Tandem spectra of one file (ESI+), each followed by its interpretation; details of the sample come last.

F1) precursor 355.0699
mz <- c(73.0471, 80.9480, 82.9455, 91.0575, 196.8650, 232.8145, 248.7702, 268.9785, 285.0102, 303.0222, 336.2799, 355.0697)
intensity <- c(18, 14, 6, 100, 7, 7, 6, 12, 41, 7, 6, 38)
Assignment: Reads as siloxane background ion. RT 8.2 min.

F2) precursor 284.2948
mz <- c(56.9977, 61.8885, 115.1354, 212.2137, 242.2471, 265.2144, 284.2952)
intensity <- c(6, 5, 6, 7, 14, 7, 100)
ann <- c(NA, NA, NA, NA, "C15H32NO+ (loss of C3H6)", NA, "precursor")
Assignment: Likely formula C18H37NO ([M+H]+, ion C18H38NO+). RT 8.1 min.

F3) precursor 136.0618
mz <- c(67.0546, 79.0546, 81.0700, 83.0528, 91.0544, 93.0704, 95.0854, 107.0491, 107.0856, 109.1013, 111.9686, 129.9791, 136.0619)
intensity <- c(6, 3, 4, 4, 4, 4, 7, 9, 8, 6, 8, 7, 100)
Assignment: Ion formula probably C5H6N5+. This spectrum alone may not be enough to confirm it. RT 8.1 min.

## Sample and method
Instrument: Q Exactive
Study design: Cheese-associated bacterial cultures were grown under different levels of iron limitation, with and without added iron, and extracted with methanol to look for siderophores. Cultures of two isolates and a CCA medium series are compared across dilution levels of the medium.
Treatment: iron added
Run type: standard
Dataset: Cheese culture extracts 20190516
Accession: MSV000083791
